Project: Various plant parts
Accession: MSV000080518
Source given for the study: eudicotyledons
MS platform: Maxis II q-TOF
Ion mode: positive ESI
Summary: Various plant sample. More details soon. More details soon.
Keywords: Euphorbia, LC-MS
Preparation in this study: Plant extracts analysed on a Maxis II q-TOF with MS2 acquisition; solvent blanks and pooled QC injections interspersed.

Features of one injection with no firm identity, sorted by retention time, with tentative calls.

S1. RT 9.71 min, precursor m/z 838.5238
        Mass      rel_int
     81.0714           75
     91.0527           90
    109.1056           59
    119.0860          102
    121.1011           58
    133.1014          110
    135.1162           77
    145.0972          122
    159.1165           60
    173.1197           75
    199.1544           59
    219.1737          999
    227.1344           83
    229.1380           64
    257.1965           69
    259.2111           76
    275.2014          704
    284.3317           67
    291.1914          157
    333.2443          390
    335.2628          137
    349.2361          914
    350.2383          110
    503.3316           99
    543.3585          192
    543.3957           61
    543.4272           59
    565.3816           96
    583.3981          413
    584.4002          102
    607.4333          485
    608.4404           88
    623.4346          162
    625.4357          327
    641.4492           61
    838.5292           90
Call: Fragments with one fitting formula: 119.0860 C9H11+.

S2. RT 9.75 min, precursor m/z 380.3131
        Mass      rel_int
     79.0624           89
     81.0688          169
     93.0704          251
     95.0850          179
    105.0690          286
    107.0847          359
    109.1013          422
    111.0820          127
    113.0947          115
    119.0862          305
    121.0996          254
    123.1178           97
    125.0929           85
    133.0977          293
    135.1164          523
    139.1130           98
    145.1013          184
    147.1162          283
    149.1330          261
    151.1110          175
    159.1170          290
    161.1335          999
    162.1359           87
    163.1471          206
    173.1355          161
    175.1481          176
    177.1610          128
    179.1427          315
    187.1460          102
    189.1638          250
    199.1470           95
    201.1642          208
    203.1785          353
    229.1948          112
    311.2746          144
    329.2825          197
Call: Fragments: 109.1013 C8H13+, 107.0847 C8H11+. The ion is C23H42NO3+.

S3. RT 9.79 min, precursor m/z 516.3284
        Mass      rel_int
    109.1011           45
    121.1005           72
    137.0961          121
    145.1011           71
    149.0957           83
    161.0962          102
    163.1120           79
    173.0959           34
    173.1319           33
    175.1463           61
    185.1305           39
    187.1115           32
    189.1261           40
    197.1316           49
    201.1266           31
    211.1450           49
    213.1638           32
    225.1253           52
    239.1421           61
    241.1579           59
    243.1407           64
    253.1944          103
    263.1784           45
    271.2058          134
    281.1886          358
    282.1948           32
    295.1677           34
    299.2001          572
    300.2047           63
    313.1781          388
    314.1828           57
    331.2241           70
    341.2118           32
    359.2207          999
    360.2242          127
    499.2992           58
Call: Fragments: 359.2207 C22H31O4+, 313.1781 C20H25O3+, 299.2001 C20H27O2+. Likely formula C30H42O6 ([M+NH4]+, ion C30H46NO6+).

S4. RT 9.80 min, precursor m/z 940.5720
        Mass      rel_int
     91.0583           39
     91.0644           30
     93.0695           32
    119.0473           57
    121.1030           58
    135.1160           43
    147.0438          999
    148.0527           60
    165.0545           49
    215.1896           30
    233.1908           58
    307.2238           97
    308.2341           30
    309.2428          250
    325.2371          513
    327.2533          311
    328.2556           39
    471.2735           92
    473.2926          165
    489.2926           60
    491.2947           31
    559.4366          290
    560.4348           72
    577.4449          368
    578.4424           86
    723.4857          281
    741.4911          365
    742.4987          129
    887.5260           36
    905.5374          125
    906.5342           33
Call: Neutral losses: H2O + NH3 to 905.5374. Ion formula probably C53H82NO13+. Another ion of the same compound would help confirm this.

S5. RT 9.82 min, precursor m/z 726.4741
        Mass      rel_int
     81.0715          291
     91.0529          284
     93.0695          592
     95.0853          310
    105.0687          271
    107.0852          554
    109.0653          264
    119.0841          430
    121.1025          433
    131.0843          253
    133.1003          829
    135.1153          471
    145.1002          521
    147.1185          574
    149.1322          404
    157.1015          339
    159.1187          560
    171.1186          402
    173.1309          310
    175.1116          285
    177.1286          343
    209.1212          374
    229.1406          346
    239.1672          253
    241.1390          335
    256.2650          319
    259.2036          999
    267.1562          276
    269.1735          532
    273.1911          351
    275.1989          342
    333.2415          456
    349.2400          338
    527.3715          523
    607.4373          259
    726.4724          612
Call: The ion is C39H68NO11+. A better scan would help confirm this.

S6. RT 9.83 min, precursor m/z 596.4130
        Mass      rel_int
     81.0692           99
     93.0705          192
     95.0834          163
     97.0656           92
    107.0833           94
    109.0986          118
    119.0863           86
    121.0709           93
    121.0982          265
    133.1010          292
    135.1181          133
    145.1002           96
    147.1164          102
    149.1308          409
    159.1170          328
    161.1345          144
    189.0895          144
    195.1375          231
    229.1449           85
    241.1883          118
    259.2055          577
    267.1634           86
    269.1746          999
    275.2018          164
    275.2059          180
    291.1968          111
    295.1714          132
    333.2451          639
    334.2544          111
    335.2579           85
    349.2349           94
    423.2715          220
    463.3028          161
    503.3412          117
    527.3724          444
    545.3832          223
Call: Peaks explained: 423.2715 C24H39O6+, 269.1746 C15H25O4+, 259.2055 C18H27O+, 195.1375 C12H19O2+. Ion formula probably C33H58NO8+.
Structure candidates for C33H54O8 [M+NH4]+, most likely first: C=C1C(=CC=C2CCCC3(C)C2CCC3C(C)CCCC(C)(C)O)CC(O)CC1OC1OC(CO)C(O)C(O)C1O 18% | not listed 82%

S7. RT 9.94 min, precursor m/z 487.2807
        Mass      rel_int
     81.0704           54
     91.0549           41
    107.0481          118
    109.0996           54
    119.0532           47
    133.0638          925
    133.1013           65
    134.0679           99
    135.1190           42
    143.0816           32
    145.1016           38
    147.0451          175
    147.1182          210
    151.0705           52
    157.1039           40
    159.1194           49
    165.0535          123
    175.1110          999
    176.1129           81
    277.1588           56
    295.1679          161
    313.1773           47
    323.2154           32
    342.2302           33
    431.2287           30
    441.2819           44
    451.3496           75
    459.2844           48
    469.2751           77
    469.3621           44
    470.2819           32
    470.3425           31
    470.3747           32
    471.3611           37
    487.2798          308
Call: Assigned ions: 295.1679 C20H23O2+, 175.1110 C12H15O+, 165.0535 C9H9O3+, 133.0638 C9H9O+. Ion formula probably C32H39O4+.

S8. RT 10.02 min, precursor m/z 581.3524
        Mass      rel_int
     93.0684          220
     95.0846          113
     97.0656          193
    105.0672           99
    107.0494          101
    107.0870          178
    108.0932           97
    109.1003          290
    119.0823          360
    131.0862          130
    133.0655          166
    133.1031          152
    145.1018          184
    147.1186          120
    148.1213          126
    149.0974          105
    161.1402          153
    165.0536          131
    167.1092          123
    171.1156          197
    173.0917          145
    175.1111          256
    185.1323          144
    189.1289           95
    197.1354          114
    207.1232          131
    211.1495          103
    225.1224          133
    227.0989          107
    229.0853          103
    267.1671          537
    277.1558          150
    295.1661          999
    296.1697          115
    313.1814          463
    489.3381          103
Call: Fragments with one fitting formula: 109.1003 C8H13+, 107.0494 C7H7O+, 95.0846 C7H11+.
